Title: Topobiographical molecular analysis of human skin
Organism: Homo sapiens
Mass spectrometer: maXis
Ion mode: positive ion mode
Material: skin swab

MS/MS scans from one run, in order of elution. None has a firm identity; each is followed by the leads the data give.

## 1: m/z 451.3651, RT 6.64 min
{111.1155, 10} [C8H15+]|{113.1327, 9} [C8H17+]|{117.0890, 11} [C6H13O2+]|{124.0826, 12}|{127.1499, 14}|{133.0860, 100}|{155.0958, 11}|{166.0917, 15}|{169.1946, 9} [C12H25+]|{177.1106, 50}|{213.2202, 18} [C14H29O+]|{221.1411, 15}|{232.1241, 12}|{241.2228, 9}|{257.2474, 23} [C16H33O2+]|{283.1736, 69} [C12H27O7+]|{284.1738, 12}|{301.2719, 10} [C18H37O3+]|{365.1364, 9}|{407.3345, 18} [C22H47O6+ (loss of C2H4O)]|{442.3042, 11}|{451.3628, 55} [C24H51O7+ (precursor)]
-> Tentatively Hexaethylene glycol monododecyl ether, CCCCCCCCCCCCOCCOCCOCCOCCOCCOCCO or a related isomer (C24H50O7, [M+H]+).
Ranked candidates for C24H50O7 [M+H]+: Hexaethylene glycol monododecyl ether, CCCCCCCCCCCCOCCOCCOCCOCCOCCOCCO (34%) | none of these (66%)

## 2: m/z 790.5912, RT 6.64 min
{133.0870, 6} [C6H13O3+]|{134.0876, 3}|{177.1129, 4} [C8H17O4+]|{249.0597, 3} [C9H13O8+]|{277.0974, 3}|{283.2584, 10} [C18H35O2+]|{300.2261, 3}|{316.3045, 3}|{345.2342, 3}|{346.1584, 3}|{351.2111, 3}|{397.2439, 3}|{481.2518, 5}|{645.3638, 3}|{683.9044, 3}|{693.4760, 5}|{694.4772, 4}|{773.5604, 11} [C39H81O14+ (loss of NH3)]|{774.5612, 4}|{783.0261, 9}|{783.5082, 4}|{790.5905, 100} [C39H84NO14+ (precursor)]
-> Best ion formula, uncertain: C39H84NO14+. This scan alone may not settle the call.

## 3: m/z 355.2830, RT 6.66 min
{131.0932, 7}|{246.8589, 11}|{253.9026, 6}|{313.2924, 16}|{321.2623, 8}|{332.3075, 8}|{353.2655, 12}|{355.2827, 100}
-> Best ion formula, uncertain: C21H39O4+. This scan alone may not settle the call.

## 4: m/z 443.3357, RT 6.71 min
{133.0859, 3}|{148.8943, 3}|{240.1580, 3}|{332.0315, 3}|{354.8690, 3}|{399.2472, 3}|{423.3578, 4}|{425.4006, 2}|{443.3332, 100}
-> Best ion formula, uncertain: C23H48NaO6+. This ion alone may not settle the call.

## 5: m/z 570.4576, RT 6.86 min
{133.0825, 7}|{161.1147, 8} [C8H17O3+]|{177.1119, 16} [C8H17O4+]|{183.2111, 10} [C13H27+]|{219.1185, 4}|{221.1390, 8} [C10H21O5+]|{239.1472, 6} [C10H23O6+]|{283.1830, 5}|{283.2639, 6} [C18H35O2+]|{284.2726, 7}|{315.2856, 8}|{329.1896, 6}|{371.2273, 36} [C16H35O9+]|{372.2315, 12}|{503.2564, 6}|{509.4002, 5} [C27H57O8+ (loss of C2H7NO)]|{552.0088, 5}|{553.4285, 68} [C29H61O9+ (loss of NH3)]|{554.4316, 22}|{555.4312, 6}|{567.9987, 9}|{570.4559, 100} [C29H64NO9+ (precursor)]
-> Best ion formula, uncertain: C29H64NO9+. This ion alone may not settle the call.

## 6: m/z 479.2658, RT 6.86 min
{102.0667, 7}|{133.0841, 27} [C6H13O3+]|{158.1232, 7}|{169.1932, 7} [C12H25+]|{177.1133, 11}|{183.2067, 6}|{213.1181, 9}|{221.1391, 12} [C10H21O5+]|{223.1868, 10}|{271.2647, 13} [C17H35O2+]|{283.1746, 100} [C12H27O7+]|{315.3210, 6} [C20H43O2+]|{379.3329, 7}|{399.3063, 78} [C21H44NaO5+ (loss of SO3)]|{400.3113, 21}|{421.3550, 8}|{433.1557, 7}|{437.0965, 7}|{454.8475, 7}|{465.3772, 89}|{466.3846, 16}|{479.2597, 9} [C21H44NaO8S+ (precursor)]
-> Tentatively CCCCCCCCCCCCCOCCOCCOCCOCCOS(=O)(=O)O or a related isomer (C21H44O8S, [M+Na]+).
Ranked candidates for C21H44O8S [M+Na]+: CCCCCCCCCCCCCOCCOCCOCCOCCOS(=O)(=O)O (51%) | none of these (49%)

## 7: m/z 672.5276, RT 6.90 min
{115.1100, 14} [C7H15O+]|{117.0902, 12} [C6H13O2+]|{133.0916, 9}|{146.0955, 9}|{173.1532, 30} [C10H21O2+]|{174.1548, 8}|{175.1328, 10} [C9H19O3+]|{177.1102, 7} [C8H17O4+]|{231.1925, 14} [C13H27O3+]|{232.1993, 13}|{233.1700, 10}|{283.2633, 19} [C18H35O2+]|{284.2624, 8}|{289.2356, 21} [C16H33O4+]|{337.0930, 8}|{349.2539, 7}|{371.2209, 6}|{505.7479, 7}|{655.4908, 22} [C34H71O11+ (loss of NH3)]|{655.6879, 8}|{656.5040, 12}|{672.5214, 100} [C34H74NO11+ (precursor)]
-> Best ion formula, uncertain: C34H74NO11+. This ion alone may not settle the call.

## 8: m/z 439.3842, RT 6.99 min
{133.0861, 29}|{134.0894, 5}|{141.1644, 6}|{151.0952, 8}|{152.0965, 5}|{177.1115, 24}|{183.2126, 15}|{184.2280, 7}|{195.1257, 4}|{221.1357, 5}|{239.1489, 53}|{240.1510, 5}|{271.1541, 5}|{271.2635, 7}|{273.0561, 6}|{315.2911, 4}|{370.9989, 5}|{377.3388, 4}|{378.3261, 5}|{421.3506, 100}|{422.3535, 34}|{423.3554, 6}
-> Best ion formula, uncertain: C23H52NO6+. What was isolated is the M+1 isotope of that ion.

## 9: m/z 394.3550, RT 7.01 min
{97.1030, 3}|{102.0788, 4}|{111.1169, 3}|{131.0910, 4}|{133.0867, 28}|{134.0877, 4}|{139.8862, 4}|{145.1001, 3}|{151.0977, 7}|{152.1015, 3}|{177.1104, 8}|{183.0023, 3}|{183.2081, 8} [C13H27+]|{195.1217, 52} [C8H19O5+]|{196.1241, 13}|{218.0251, 3}|{241.2003, 3}|{246.0616, 3}|{271.2610, 8}|{377.3275, 100} [C21H45O5+ (loss of NH3)]|{378.3284, 24}|{379.3291, 11}
-> Likely formula C21H44O5 ([M+NH4]+, ion C21H48NO5+).
Ranked candidates for C21H44O5 [M+NH4]+: 2-[2-[2-(2-tridecoxyethoxy)ethoxy]ethoxy]ethanol, CCCCCCCCCCCCCOCCOCCOCCOCCO (24%) | 2-[2-[2-[2-(11-methyldodecoxy)ethoxy]ethoxy]ethoxy]ethanol, CC(C)CCCCCCCCCCOCCOCCOCCOCCO (3%) | none of these (73%)

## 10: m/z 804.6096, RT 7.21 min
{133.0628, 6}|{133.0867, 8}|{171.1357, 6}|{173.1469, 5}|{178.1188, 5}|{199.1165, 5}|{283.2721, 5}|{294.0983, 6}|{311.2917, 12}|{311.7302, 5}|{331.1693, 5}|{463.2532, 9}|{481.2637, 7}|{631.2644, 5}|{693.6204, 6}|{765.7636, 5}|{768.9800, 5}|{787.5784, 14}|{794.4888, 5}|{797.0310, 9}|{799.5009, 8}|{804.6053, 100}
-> Best ion formula, uncertain: C40H86NO14+. This scan alone may not settle the call.

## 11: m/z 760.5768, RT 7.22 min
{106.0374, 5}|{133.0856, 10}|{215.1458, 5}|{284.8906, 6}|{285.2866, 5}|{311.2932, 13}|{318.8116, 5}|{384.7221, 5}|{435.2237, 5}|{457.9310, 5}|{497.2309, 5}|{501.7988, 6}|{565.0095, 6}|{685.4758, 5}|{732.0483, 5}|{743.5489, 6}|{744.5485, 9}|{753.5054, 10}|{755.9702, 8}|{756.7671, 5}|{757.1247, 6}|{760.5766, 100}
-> Ion formula C38H82NO13+; adduct and structure open. This scan alone may not settle the call.

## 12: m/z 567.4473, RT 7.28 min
{109.0332, 6}|{133.0859, 12} [C6H13O3+]|{157.0850, 6} [C8H13O3+]|{177.1106, 16} [C8H17O4+]|{219.1216, 5} [C10H19O5+]|{221.1396, 6} [C10H21O5+]|{239.1498, 6} [C10H23O6+]|{272.1603, 6}|{274.1845, 5}|{283.2633, 100} [C18H35O2+]|{284.2662, 16}|{285.2770, 8} [C18H37O2+]|{349.1877, 6}|{349.2285, 6}|{369.2170, 6}|{371.2246, 6} [C16H35O9+]|{372.2246, 7}|{437.2258, 6}|{557.3438, 5}|{564.8597, 10}|{565.3624, 16}|{567.4481, 11} [C30H63O9+ (precursor)]
-> Best ion formula, uncertain: C30H63O9+. This scan alone may not settle the call.
Ranked candidates for C30H62O9 [M+H]+: CCCCCCCCCCCCCCOCCOCCOCCOCCOCCOCCOCCOCCO (35%) | CC(C)(C)OCCCCCCCCCCCCOCCOCCOCCOCCOCCOCCOCCO (5%) | CCCCCCCCCCCCOCC(C)OCC(C)OCCOCCOCCOCCOCCOCCO (3%) | none of these (57%)

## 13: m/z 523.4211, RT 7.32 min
{133.0844, 16}|{156.0722, 7}|{173.0793, 7} [C8H13O4+]|{177.1188, 13}|{217.1071, 8} [C10H17O5+]|{221.1363, 7}|{239.2392, 9}|{252.1725, 7}|{283.1783, 8}|{283.2612, 100} [C18H35O2+]|{284.2665, 17}|{285.2784, 13} [C18H37O2+]|{327.2016, 11} [C14H31O8+]|{329.3013, 10} [C20H41O3+]|{349.1817, 9}|{425.8428, 7}|{435.2250, 8}|{480.4003, 11}|{506.5264, 8}|{520.3112, 8}|{520.8248, 7}|{523.4145, 9} [C28H59O8+ (precursor)]
-> Likely formula C28H58O8 ([M+H]+, ion C28H59O8+). Class: Organooxygen compounds. This scan alone may not settle the call.
Ranked candidates for C28H58O8 [M+H]+: CCCCCCCCCCCCCCOCCOCCOCCOCCOCCOCCOCCO (36%) | none of these (64%)

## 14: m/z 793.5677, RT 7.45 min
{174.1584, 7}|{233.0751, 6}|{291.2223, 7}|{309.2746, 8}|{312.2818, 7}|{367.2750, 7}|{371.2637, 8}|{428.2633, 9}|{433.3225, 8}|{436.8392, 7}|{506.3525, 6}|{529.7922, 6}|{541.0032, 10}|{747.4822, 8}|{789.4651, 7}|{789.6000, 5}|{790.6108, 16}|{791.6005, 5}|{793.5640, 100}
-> Best ion formula, uncertain: C40H82NaO13+. This ion alone may not settle the call.

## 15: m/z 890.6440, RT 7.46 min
{117.0906, 5} [C6H13O2+]|{177.1129, 9}|{190.1197, 4} [C12H16NO+]|{265.1606, 5} [C12H25O6+]|{283.2640, 88} [C18H35O2+]|{284.2670, 10}|{328.2275, 5} [C21H30NO2+]|{337.0986, 5}|{355.7196, 5}|{449.9342, 5}|{547.4318, 5} [C34H59O5+]|{591.4352, 4} [C32H64O7P+]|{592.3609, 5}|{662.1349, 7}|{671.7570, 5}|{873.2079, 5}|{873.6110, 13} [C48H90O11P+ (loss of NH3)]|{874.6061, 8} [C47H89NO11P+ (loss of CH4)]|{887.6346, 5}|{888.0701, 5}|{888.6771, 3}|{890.6389, 100} [C48H93NO11P+ (precursor)]
-> Best ion formula, uncertain: C48H93NO11P+. This scan alone may not settle the call.

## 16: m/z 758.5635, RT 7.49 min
{109.0996, 7} [C8H13+]|{113.0683, 7}|{161.1124, 7}|{175.1358, 8}|{231.1880, 8}|{276.1733, 11} [C20H22N+]|{283.2639, 100} [C18H35O2+]|{284.2669, 37}|{285.2668, 7}|{312.3083, 12}|{330.7393, 10}|{366.1368, 11} [C14H24NO10+]|{385.7998, 9}|{675.4414, 8}|{718.2366, 8}|{741.5385, 22} [C38H77O13+ (loss of NH3)]|{742.5366, 12}|{747.5079, 13}|{752.9991, 12}|{756.0270, 8}|{756.5286, 12}|{758.5656, 99} [C38H80NO13+ (precursor)]
-> Tentatively CCCCCCCCCCCCCCCC(=O)OCCOCCOCCOCCOCCOCCOCCOCCOCCOCCOCCO or a related isomer (C38H76O13, [M+NH4]+). This scan alone may not settle the call.
Ranked candidates for C38H76O13 [M+NH4]+: CCCCCCCCCCCCCCCC(=O)OCCOCCOCCOCCOCCOCCOCCOCCOCCOCCOCCO (61%) | none of these (39%)

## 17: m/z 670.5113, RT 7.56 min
{133.0839, 7} [C6H13O3+]|{177.1127, 10} [C8H17O4+]|{221.1348, 6} [C10H21O5+]|{243.1590, 7} [C13H23O4+]|{255.2796, 5}|{283.2628, 100} [C18H35O2+]|{284.2652, 35}|{285.2781, 8} [C18H37O2+]|{337.0934, 10}|{520.7065, 6}|{587.1270, 5}|{589.4297, 32} [C32H61O9+ (loss of C2H11NO2)]|{590.4345, 21}|{591.4376, 7}|{647.9634, 7}|{652.8768, 6}|{653.4814, 26} [C34H69O11+ (loss of NH3)]|{654.4849, 20}|{663.4759, 5}|{667.4700, 8}|{668.0013, 6}|{670.5078, 90} [C34H72NO11+ (precursor)]
-> Tentatively CCCCCCCCCCCCCCCC(=O)OCCOCCOCCOCCOCCOCCOCCOCCOCCO or a related isomer (C34H68O11, [M+NH4]+). This scan alone may not settle the call.
Ranked candidates for C34H68O11 [M+NH4]+: CCCCCCCCCCCCCCCC(=O)OCCOCCOCCOCCOCCOCCOCCOCCOCCO (60%) | none of these (40%)

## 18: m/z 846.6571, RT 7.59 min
{115.1111, 12} [C7H15O+]|{117.0896, 6} [C6H13O2+]|{173.1541, 15} [C10H21O2+]|{199.1924, 4}|{231.1957, 9} [C13H27O3+]|{234.1911, 5}|{289.2348, 9} [C16H33O4+]|{290.2515, 4}|{337.1006, 6}|{391.3057, 4}|{541.3823, 4}|{599.4221, 4}|{705.1355, 4}|{716.8301, 4}|{721.5120, 6}|{765.5302, 7}|{779.4099, 6}|{787.8903, 4}|{807.9958, 5}|{829.6177, 7} [C43H89O14+ (loss of NH3)]|{830.6191, 5} [C42H88NO14+ (loss of CH4)]|{846.6501, 100} [C43H92NO14+ (precursor)]
-> Best ion formula, uncertain: C43H92NO14+. This scan alone may not settle the call.

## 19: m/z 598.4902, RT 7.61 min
{133.0861, 15}|{177.1117, 9}|{204.1502, 10}|{221.1333, 9} [C17H17+]|{239.2405, 10}|{244.1644, 10}|{282.3528, 9}|{283.1712, 9} [C12H27O7+]|{299.2948, 7} [C19H39O2+]|{300.2988, 9}|{301.2953, 9}|{311.3163, 9}|{343.3200, 18}|{371.2259, 21} [C16H35O9+]|{379.2242, 9}|{473.3412, 9}|{481.2901, 9}|{495.0303, 8}|{581.4637, 57} [C31H65O9+ (loss of NH3)]|{582.4614, 23}|{592.9413, 9}|{598.4860, 100} [C31H68NO9+ (precursor)]
-> Likely formula C31H64O9 ([M+NH4]+, ion C31H68NO9+). This scan alone may not settle the call.
Ranked candidates for C31H64O9 [M+NH4]+: CCCCCCCCCCCCCCCOCCOCCOCCOCCOCCOCCOCCOCCO (37%) | none of these (63%)

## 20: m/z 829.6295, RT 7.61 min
{101.1009, 10}|{115.1129, 26} [C7H15O+]|{159.1343, 10}|{173.1534, 100} [C10H21O2+]|{174.1555, 13}|{175.1299, 13} [C9H19O3+]|{176.1396, 9}|{214.1527, 12}|{231.1946, 77} [C13H27O3+]|{232.1987, 16}|{233.1760, 15} [C12H25O4+]|{289.2351, 35} [C16H33O4+]|{290.2390, 11}|{295.1461, 10} [C23H19+]|{298.7401, 11}|{309.2800, 20} [C20H37O2+]|{347.2756, 11} [C19H39O5+]|{349.2538, 9}|{423.3278, 11}|{484.3569, 10}|{811.5701, 9}|{827.0391, 10}
-> Likely formula C43H88O14 ([M+H]+, ion C43H89O14+).
Ranked candidates for C43H88O14 [M+H]+: CCCCOC(C)COC(C)COC(C)COC(C)COC(C)COC(C)COC(C)COC(C)COC(C)COC(C)COC(C)COC(C)COC(C)CO (18%) | CCCCOCC(C)OCC(C)OCC(C)OCC(C)OCC(C)OCC(C)OCC(C)OCC(C)OCC(C)OCC(C)OCC(C)OCC(C)OCC(C)O (in silico) (8%) | CCCCOCCCOCCCOCCCOCCCOCCCOCCCOCCCOCCCOCCCOCCCOCCCOCCCOCCCO (5%) | none of these (69%)

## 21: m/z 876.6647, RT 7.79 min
{177.1113, 2} [C8H17O4+]|{205.1470, 3}|{309.1909, 2} [C14H29O7+]|{309.8695, 3}|{313.3016, 3}|{357.3340, 2} [C22H45O3+]|{371.2371, 3}|{561.3821, 2}|{587.3682, 3}|{788.3264, 2}|{859.6312, 7} [C44H91O15+ (loss of NH3)]|{860.6320, 5} [C43H90NO15+ (loss of CH4)]|{861.6603, 2}|{871.0534, 2}|{874.6238, 2}|{876.6622, 100} [C44H94NO15+ (precursor)]
-> Ion formula C44H94NO15+; adduct and structure open. This scan alone may not settle the call.

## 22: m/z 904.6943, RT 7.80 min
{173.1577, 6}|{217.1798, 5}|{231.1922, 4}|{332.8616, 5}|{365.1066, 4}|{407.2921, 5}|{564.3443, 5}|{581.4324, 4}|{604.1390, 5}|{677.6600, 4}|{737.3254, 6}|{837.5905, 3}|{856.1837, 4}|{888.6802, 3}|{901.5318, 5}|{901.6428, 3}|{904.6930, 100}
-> Best ion formula, uncertain: C46H98NO15+. This ion alone may not settle the call.
